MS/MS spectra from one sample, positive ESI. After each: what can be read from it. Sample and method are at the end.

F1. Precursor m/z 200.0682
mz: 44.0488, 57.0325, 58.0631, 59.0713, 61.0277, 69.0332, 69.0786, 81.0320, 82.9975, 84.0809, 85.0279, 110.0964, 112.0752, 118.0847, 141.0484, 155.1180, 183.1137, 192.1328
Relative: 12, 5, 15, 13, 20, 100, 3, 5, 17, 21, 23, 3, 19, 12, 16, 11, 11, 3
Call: Likely formula C7H15NO3 ([M+K]+, ion C7H15KNO3+). Class: Organonitrogen compounds. This ion alone may not settle the call. Retention 1.5 min.
Peak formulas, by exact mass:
44.0488 = C2H6N+
57.0325 = C3H5O+
61.0277 = C2H5O2+
69.0332 = C4H5O+
84.0809 = C5H10N+
85.0279 = C4H5O2+
112.0752 = C6H10NO+ loss of CH5KO2

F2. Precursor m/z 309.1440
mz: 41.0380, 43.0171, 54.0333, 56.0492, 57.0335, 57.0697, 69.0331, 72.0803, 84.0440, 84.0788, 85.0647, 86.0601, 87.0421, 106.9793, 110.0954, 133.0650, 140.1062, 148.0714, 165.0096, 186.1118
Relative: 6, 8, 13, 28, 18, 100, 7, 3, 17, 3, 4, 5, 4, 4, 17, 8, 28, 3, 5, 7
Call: Tentative composition C15H21N2O5+. Retention 2.4 min.
Peak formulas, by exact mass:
41.0380 = C3H5+
43.0171 = C2H3O+
54.0333 = C3H4N+
56.0492 = C3H6N+
57.0335 = C3H5O+
57.0697 = C4H9+
69.0331 = C4H5O+
84.0440 = C4H6NO+
86.0601 = C4H8NO+
110.0954 = C7H12N+
133.0650 = C9H9O+
140.1062 = C8H14NO+
186.1118 = C9H16NO3+

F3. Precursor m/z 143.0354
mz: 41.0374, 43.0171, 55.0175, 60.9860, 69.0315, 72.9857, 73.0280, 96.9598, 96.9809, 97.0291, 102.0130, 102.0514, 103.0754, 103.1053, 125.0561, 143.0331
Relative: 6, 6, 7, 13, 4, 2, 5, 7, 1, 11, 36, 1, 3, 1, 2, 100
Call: Mass differences fit CH2O2 to 97.0291. Low-mass fragments fit 73.0280 C3H5O2+, 55.0175 C3H3O+. No formula scored well. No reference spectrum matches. Retention 2.8 min.

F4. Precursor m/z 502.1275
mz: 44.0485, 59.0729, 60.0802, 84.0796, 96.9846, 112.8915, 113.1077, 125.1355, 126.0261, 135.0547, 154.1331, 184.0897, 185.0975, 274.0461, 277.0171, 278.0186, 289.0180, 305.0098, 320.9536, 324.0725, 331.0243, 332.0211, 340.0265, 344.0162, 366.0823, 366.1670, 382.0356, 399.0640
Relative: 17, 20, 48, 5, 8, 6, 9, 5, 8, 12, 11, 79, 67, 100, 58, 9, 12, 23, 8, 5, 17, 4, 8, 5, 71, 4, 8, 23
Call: Low-mass fragments fit 154.1331 C8H16N3+, 113.1077 C6H13N2+, 60.0802 C3H10N+, 44.0485 C2H6N+. No formula scored well. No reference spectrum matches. Retention 3.8 min.

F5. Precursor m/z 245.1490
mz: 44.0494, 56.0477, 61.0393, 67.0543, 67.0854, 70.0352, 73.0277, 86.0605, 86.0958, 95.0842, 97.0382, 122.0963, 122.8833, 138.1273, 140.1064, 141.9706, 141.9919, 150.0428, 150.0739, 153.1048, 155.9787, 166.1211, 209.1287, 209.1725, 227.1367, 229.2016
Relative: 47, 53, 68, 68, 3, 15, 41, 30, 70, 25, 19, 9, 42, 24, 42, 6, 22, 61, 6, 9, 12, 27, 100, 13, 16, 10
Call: Likely formula C11H20N2O4 ([M+H]+, ion C11H21N2O4+). Retention 3.9 min.
Peak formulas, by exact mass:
44.0494 = C2H6N+
67.0543 = C5H7+
73.0277 = C3H5O2+
86.0605 = C4H8NO+
86.0958 = C5H12N+
122.0963 = C8H12N+
138.1273 = C9H16N+
140.1064 = C8H14NO+
209.1287 = C11H17N2O2+ loss of 2 H2O

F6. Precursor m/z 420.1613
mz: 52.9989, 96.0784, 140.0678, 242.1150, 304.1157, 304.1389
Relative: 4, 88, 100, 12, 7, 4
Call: Candidate ion formulas, none certain: C19H27NNaO8+, score 0.36. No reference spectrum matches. Retention 4.7 min.

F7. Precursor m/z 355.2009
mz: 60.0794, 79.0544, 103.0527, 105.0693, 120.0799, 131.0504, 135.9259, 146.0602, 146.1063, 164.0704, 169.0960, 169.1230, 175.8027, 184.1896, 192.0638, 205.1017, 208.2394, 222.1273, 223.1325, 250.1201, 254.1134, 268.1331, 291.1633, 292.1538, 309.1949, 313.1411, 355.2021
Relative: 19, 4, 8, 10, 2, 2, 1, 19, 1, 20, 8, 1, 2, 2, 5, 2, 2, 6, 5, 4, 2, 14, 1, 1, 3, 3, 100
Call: Likely formula C21H27N2O3 ([M]+, ion C21H27N2O3+). Class: Carboxylic acids and derivatives. Retention 4.9 min.
Chance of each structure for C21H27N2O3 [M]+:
C[N+](C)(C)C(Cc1ccccc1)C(=O)NC(Cc1ccccc1)C(=O)O (in silico) 22%
not listed 78%
Peak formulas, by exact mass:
79.0544 = C6H7+
105.0693 = C8H9+
120.0799 = C8H10N+
146.0602 = C9H8NO+
164.0704 = C9H10NO2+
169.0960 = C8H13N2O2+
205.1017 = C16H13+
222.1273 = C16H16N+
223.1325 = C13H19O3+
268.1331 = C17H18NO2+ loss of C4H9NO
309.1949 = C20H25N2O+ loss of CH2O2
355.2021 = precursor

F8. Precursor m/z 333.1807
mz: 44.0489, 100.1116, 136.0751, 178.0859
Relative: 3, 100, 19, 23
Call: Candidate ion formulas, none certain: C18H25N2O4+, score 0.66. If right, neutral C18H24N2O4, [M+H]+. If C18H25N2O4+: assigned ions: 178.0859 C10H12NO2+, 136.0751 C8H10NO+, 100.1116 C6H14N+. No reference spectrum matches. Retention 4.9 min.

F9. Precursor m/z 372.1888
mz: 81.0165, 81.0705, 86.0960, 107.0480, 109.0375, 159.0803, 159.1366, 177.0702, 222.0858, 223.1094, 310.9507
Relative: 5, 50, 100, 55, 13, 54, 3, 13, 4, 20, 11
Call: Low-mass fragments fit 86.0960 C5H12N+, 81.0705 C6H9+. Often a marker: 86.0960 (leucine or isoleucine immonium); isomers are possible. No formula scored well. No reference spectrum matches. Retention 4.9 min.

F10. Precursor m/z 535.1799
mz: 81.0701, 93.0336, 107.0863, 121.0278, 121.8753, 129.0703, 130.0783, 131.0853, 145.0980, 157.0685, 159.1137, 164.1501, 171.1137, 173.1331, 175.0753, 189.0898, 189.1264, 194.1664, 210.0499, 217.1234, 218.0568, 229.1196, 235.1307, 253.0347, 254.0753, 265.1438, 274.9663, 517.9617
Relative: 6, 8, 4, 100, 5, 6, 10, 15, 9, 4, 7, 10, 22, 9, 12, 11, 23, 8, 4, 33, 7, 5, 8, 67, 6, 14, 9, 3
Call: Tentative composition C26H31O12+. Retention 5.4 min.
Peak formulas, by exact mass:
81.0701 = C6H9+
93.0336 = C6H5O+
121.0278 = C7H5O2+
129.0703 = C10H9+
131.0853 = C10H11+
173.1331 = C13H17+
175.0753 = C11H11O2+
189.0898 = C12H13O2+
189.1264 = C13H17O+
253.0347 = C11H9O7+
265.1438 = C15H21O4+

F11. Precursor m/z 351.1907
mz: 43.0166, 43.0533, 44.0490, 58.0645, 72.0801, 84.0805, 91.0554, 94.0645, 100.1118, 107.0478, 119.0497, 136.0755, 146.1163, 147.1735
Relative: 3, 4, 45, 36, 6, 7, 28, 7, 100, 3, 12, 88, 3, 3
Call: Tentative composition C18H27N2O5+. Retention 5.5 min.
Peak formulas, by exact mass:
44.0490 = C2H6N+
58.0645 = C3H8N+
72.0801 = C4H10N+
84.0805 = C5H10N+
94.0645 = C6H8N+
100.1118 = C6H14N+
119.0497 = C8H7O+
136.0755 = C8H10NO+

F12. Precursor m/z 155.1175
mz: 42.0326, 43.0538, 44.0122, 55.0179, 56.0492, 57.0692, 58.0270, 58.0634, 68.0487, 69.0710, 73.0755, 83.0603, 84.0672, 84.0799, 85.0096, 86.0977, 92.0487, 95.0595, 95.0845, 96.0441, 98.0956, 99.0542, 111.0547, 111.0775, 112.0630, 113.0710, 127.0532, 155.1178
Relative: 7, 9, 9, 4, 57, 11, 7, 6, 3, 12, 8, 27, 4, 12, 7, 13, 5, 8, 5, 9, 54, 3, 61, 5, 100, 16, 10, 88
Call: Likely formula C8H14N2O ([M+H]+, ion C8H15N2O+). Retention 5.8 min.
Chance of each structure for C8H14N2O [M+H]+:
3-methyl-4-(2-methylpropyl)-1H-imidazol-2-one, CC(C)Cc1c[nH]c(=O)n1C 15%
1-methyl-2-(2-methylpropyl)imidazol-4-ol, CC(C)Cc1nc(O)cn1C 8%
CCCCc1c[nH]c(=O)n1C (in silico) 3%
not listed 74%
Peak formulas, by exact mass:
43.0538 = C3H7+
44.0122 = CH2NO+
56.0492 = C3H6N+ loss of C5H9NO
57.0692 = C4H9+ loss of C4H6N2O
73.0755 = C3H9N2+ loss of C5H6O
83.0603 = C4H7N2+ loss of C4H8O
84.0799 = C5H10N+ loss of C3H5NO
92.0487 = C6H6N+ loss of C2H9NO
95.0595 = C5H7N2+ loss of C3H8O
95.0845 = C7H11+ loss of CH4N2O
96.0441 = C5H6NO+ loss of C3H9N
98.0956 = C6H12N+ loss of C2H3NO
111.0547 = C5H7N2O+ loss of C3H8
113.0710 = C5H9N2O+ loss of C3H6
155.1178 = precursor

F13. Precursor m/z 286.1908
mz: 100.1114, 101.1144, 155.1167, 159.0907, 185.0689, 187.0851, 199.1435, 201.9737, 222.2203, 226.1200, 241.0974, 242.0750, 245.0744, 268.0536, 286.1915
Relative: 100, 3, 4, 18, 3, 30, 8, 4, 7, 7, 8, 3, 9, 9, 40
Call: Tentative composition C17H24N3O+. Retention 5.8 min.
Peak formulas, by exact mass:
100.1114 = C6H14N+
159.0907 = C10H11N2+
187.0851 = C11H11N2O+ loss of C6H13N
286.1915 = precursor

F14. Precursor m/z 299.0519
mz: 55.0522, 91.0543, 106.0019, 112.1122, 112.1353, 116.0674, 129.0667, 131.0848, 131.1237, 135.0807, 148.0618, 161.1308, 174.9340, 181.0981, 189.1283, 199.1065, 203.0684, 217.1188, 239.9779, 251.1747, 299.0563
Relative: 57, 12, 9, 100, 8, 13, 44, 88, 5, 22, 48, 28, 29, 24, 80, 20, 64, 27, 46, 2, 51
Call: Mass differences fit C3H9N to 239.9779. Low-mass fragments fit 131.0848 C10H11+, 91.0543 C7H7+. No formula scored well. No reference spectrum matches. Retention 5.8 min.

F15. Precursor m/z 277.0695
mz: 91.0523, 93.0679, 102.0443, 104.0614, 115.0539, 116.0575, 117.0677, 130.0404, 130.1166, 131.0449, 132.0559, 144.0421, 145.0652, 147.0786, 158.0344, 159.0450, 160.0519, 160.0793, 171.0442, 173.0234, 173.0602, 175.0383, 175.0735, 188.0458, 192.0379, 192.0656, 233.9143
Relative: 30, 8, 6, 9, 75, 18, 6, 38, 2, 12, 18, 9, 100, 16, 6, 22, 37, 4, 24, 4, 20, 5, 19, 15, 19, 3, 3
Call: Tentative composition C14H13O6+. Retention 5.8 min.
Peak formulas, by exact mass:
115.0539 = C9H7+
130.0404 = C9H6O+•
132.0559 = C9H8O+•
145.0652 = C10H9O+
160.0519 = C10H8O2+•
171.0442 = C11H7O2+
173.0602 = C11H9O2+
175.0383 = C10H7O3+
188.0458 = C11H8O3+•

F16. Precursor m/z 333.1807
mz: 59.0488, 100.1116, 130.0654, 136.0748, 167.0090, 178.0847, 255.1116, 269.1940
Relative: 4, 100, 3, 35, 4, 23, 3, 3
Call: Candidate ion formulas, none certain: C18H25N2O4+, score 0.66. If right, neutral C18H24N2O4, [M+H]+. If C18H25N2O4+: assigned ions: 136.0748 C8H10NO+, 100.1116 C6H14N+. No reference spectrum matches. Retention 6.0 min.

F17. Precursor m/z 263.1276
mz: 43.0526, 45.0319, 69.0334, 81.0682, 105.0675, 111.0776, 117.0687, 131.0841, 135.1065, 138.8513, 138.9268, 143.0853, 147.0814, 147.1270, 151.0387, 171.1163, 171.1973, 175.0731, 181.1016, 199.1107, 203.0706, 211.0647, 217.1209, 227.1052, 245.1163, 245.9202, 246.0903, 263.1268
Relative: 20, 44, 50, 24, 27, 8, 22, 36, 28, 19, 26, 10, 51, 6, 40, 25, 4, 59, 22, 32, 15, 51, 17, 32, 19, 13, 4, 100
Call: Likely formula C15H18O4 ([M+H]+, ion C15H19O4+). Retention 6.1 min.

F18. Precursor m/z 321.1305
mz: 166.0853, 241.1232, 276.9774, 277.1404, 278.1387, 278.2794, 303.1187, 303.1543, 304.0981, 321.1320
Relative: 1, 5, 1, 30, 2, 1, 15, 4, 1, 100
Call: Tentative composition C15H22NaO6+. Retention 6.2 min.
Peak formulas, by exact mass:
277.1404 = C14H22NaO4+ loss of CO2
303.1187 = C15H20NaO5+ loss of H2O
321.1320 = precursor

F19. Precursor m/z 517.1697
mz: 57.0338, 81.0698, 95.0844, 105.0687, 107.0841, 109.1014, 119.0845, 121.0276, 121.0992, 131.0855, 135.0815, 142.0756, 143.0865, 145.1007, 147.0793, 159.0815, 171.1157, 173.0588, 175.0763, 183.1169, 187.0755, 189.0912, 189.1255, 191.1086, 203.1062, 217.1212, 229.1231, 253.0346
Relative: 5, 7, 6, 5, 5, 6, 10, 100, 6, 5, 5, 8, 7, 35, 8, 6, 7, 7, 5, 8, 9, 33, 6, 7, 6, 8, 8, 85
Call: Low-mass fragments fit 171.1157 C13H15+, 145.1007 C11H13+, 131.0855 C10H11+, 119.0845 C9H11+, 109.1014 C8H13+, 105.0687 C8H9+, 81.0698 C6H9+, 57.0338 C3H5O+. No formula scored well. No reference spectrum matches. Retention 6.4 min.

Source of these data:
Species: Aspergillus section Flavi
Instrument: Agilent Quadrupole Time-of-Flight LC/MS
Sample: material: agar culture plugs; medium: Czapek yeast agar (CYA); extract: isopropanol:ethyl acetate (1:3) with 1% formic acid; time: 7 days
Study: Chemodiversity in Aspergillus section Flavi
